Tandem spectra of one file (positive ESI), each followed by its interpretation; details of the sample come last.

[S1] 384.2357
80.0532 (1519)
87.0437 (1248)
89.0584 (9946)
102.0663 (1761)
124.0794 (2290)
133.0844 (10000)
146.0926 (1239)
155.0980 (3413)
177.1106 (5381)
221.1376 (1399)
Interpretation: Ion formula probably C20H34NO6+. This scan alone may not settle the call. Estimated probability 0.88. tR 194 s.
Peaks: 221.1376: C10H21O5+ | 177.1106: C8H17O4+ | 133.0844: C6H13O3+ | 89.0584: C4H9O2+ | 87.0437: C4H7O2+

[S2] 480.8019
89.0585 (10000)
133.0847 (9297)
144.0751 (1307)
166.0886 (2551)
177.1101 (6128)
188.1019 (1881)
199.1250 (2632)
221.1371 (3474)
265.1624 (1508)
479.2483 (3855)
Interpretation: Low-mass fragments fit 89.0585 C4H9O2+. Commonly read as 89.0585 (polyethylene glycol unit), though other structures fit. tR 203 s.

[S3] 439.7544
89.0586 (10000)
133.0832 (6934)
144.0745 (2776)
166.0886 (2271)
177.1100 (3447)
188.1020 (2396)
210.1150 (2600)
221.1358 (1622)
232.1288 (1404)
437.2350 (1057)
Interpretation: Low-mass fragments fit 144.0745 C5H10N3O2+, 89.0586 C4H9O2+. Commonly read as 89.0586 (polyethylene glycol unit), though other structures fit. tR 199 s.

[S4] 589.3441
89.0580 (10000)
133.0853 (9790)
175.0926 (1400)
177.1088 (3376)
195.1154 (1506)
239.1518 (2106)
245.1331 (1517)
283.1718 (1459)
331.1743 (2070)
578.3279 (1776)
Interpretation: Composition C26H53O14+; not identified further. This scan alone may not settle the call. Estimated probability 0.91. tR 201 s.
Peaks: 283.1718: C12H27O7+ | 195.1154: C15H15+ | 133.0853: C6H13O3+ | 89.0580: C4H9O2+
Structure candidates for C26H52O14 [M+H]+, most likely first: COC(=O)CCOCCOCCOCCOCCOCCOCCOCCOCCOCCOCCOCCO, p=7% | CC(=O)OCCOCCOCCOCCOCCOCCOCCOCCOCCOCCOCCOCCO (in silico), p=4% | other, p=89%

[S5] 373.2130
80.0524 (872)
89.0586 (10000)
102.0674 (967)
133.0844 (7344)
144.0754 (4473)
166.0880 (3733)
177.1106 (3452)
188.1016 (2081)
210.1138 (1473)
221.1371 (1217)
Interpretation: Likely magnesium adduct ion: MgC11H33N4O8+. Estimated probability 0.58. tR 189 s.

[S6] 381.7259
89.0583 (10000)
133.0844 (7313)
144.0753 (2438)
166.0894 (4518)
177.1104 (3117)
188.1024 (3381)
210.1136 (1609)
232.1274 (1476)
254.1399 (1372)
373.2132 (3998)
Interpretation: Low-mass fragments fit 89.0583 C4H9O2+. Commonly read as 89.0583 (polyethylene glycol unit), though other structures fit. tR 189 s.

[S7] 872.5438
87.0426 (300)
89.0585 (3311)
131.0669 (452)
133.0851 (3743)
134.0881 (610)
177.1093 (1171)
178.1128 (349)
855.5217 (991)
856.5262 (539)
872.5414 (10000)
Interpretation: Low-mass fragments fit 133.0851 C6H13O3+, 89.0585 C4H9O2+, 87.0426 C4H7O2+. Commonly read as 133.0851 (polyethylene glycol unit), 89.0585 (polyethylene glycol unit), though other structures fit. tR 198 s.

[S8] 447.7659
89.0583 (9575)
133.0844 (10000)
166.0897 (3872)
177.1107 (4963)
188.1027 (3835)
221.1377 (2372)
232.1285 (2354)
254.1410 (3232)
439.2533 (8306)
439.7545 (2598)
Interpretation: Low-mass fragments fit 89.0583 C4H9O2+. Commonly read as 89.0583 (polyethylene glycol unit), though other structures fit. tR 199 s.

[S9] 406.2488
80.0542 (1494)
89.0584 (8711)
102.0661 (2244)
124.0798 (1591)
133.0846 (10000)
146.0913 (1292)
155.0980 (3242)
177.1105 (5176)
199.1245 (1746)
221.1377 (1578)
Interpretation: Low-mass fragments fit 89.0584 C4H9O2+. Commonly read as 89.0584 (polyethylene glycol unit), though other structures fit. tR 195 s.

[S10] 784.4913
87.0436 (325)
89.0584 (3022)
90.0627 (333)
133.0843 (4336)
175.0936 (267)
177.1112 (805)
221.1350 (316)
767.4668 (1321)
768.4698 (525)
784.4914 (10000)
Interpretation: Low-mass fragments fit 89.0584 C4H9O2+, 87.0436 C4H7O2+. Commonly read as 89.0584 (polyethylene glycol unit), though other structures fit. tR 192 s.

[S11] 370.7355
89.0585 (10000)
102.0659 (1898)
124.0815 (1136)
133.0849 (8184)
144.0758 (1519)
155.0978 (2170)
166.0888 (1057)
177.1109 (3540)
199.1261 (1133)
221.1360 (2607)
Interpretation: Low-mass fragments fit 89.0585 C4H9O2+. Commonly read as 89.0585 (polyethylene glycol unit), though other structures fit. tR 190 s.

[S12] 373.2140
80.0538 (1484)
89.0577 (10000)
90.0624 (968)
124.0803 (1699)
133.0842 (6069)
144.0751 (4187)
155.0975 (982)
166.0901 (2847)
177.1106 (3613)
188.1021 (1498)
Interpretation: Likely magnesium adduct ion: MgC11H33N4O8+. Estimated probability 0.58. tR 191 s.

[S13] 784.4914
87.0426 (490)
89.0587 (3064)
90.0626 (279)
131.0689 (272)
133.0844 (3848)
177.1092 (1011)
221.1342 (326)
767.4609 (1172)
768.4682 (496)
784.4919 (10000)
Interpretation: Losses from the precursor: NH3 to 767.4609. Low-mass fragments fit 89.0587 C4H9O2+, 87.0426 C4H7O2+. Commonly read as 89.0587 (polyethylene glycol unit), though other structures fit. tR 193 s.

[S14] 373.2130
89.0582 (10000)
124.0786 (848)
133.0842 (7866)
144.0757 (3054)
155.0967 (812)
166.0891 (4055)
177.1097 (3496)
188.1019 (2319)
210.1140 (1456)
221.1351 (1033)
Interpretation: Likely magnesium adduct ion: MgC11H33N4O8+. Estimated probability 0.58. tR 189 s.

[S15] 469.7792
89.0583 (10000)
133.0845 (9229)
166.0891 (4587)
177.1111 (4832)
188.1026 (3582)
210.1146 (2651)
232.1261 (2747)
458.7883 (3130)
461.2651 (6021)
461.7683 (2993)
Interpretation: Low-mass fragments fit 89.0583 C4H9O2+. Commonly read as 89.0583 (polyethylene glycol unit), though other structures fit. tR 201 s.

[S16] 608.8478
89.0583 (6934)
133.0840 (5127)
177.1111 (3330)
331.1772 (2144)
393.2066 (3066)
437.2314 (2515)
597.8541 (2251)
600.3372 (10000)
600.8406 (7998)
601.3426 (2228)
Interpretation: Low-mass fragments fit 89.0583 C4H9O2+. Commonly read as 89.0583 (polyethylene glycol unit), though other structures fit. tR 201 s.

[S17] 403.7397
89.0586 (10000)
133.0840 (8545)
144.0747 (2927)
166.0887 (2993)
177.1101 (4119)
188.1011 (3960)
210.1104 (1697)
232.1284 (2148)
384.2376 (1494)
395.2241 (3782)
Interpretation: Low-mass fragments fit 144.0747 C5H10N3O2+, 89.0586 C4H9O2+. Commonly read as 89.0586 (polyethylene glycol unit), though other structures fit. tR 194 s.

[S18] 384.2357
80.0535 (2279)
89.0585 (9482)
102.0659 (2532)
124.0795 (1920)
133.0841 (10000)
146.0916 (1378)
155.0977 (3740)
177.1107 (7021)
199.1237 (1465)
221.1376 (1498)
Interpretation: Ion formula probably C20H34NO6+. This scan alone may not settle the call. Estimated probability 0.88. tR 193 s.
Peaks: 221.1376: C10H21O5+ | 177.1107: C8H17O4+ | 133.0841: C6H13O3+ | 89.0585: C4H9O2+

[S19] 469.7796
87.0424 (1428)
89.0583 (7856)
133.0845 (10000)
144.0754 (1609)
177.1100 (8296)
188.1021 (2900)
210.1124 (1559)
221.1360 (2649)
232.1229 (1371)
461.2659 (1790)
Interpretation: Low-mass fragments fit 89.0583 C4H9O2+, 87.0424 C4H7O2+. Commonly read as 89.0583 (polyethylene glycol unit), though other structures fit. tR 203 s.

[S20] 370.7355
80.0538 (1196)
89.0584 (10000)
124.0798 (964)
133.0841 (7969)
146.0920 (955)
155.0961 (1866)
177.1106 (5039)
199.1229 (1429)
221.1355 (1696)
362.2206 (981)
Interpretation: Low-mass fragments fit 89.0584 C4H9O2+. Commonly read as 89.0584 (polyethylene glycol unit), though other structures fit. tR 189 s.

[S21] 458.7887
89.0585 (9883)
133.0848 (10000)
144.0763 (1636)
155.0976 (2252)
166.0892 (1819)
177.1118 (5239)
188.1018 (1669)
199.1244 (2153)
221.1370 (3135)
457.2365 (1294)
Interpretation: Low-mass fragments fit 89.0585 C4H9O2+. Commonly read as 89.0585 (polyethylene glycol unit), though other structures fit. tR 201 s.

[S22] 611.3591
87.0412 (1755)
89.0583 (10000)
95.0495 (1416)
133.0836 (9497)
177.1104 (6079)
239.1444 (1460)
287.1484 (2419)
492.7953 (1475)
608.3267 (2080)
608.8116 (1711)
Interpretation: Ion formula probably C36H51O8+. This scan alone may not settle the call. Estimated probability 0.57. tR 203 s.

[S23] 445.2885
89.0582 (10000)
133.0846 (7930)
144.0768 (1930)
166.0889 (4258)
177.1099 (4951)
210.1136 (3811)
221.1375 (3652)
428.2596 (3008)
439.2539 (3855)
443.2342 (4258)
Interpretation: Losses from the precursor: NH3 to 428.2596. Low-mass fragments fit 89.0582 C4H9O2+. Commonly read as 89.0582 (polyethylene glycol unit), though other structures fit. tR 198 s.

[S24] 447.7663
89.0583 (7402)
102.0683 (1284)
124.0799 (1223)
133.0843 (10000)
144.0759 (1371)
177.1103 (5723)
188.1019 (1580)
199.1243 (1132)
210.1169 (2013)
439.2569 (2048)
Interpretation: Low-mass fragments fit 89.0583 C4H9O2+. Commonly read as 89.0583 (polyethylene glycol unit), though other structures fit. tR 200 s.

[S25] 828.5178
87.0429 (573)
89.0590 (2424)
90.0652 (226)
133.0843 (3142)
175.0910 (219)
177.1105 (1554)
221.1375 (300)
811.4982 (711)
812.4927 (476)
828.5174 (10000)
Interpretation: Low-mass fragments fit 89.0590 C4H9O2+, 87.0429 C4H7O2+. Commonly read as 89.0590 (polyethylene glycol unit), though other structures fit. tR 196 s.

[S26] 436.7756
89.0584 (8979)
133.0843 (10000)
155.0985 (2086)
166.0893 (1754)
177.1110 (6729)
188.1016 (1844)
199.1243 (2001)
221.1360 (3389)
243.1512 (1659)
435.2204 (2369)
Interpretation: Low-mass fragments fit 89.0584 C4H9O2+. Commonly read as 89.0584 (polyethylene glycol unit), though other structures fit. tR 198 s.

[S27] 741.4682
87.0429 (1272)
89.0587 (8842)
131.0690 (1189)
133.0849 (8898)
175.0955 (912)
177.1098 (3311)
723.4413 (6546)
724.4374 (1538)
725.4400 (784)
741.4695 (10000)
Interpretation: Losses from the precursor: NH3 to 724.4374. Low-mass fragments fit 89.0587 C4H9O2+, 87.0429 C4H7O2+. Commonly read as 89.0587 (polyethylene glycol unit), though other structures fit. tR 191 s.

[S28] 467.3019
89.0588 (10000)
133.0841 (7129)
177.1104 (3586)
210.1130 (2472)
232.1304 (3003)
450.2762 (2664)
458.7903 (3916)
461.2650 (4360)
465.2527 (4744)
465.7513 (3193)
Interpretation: Ion formula probably C26H43O7+. This scan alone may not settle the call. tR 202 s.

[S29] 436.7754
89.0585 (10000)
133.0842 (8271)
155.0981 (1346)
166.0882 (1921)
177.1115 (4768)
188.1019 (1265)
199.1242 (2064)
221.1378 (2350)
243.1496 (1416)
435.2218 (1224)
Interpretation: Low-mass fragments fit 89.0585 C4H9O2+. Commonly read as 89.0585 (polyethylene glycol unit), though other structures fit. tR 199 s.

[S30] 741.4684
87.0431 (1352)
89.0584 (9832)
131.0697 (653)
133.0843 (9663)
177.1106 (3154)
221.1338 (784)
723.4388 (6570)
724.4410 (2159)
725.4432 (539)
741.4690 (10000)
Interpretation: Low-mass fragments fit 131.0697 C6H11O3+, 89.0584 C4H9O2+, 87.0431 C4H7O2+. Commonly read as 89.0584 (polyethylene glycol unit), though other structures fit. tR 189 s.

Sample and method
Organism: Homo sapiens
Instrument: maXis
Study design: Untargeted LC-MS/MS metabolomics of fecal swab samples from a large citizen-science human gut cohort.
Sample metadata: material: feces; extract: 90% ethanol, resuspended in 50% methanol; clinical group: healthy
Study: AmericanGut3K dataset
Tags: Fecal
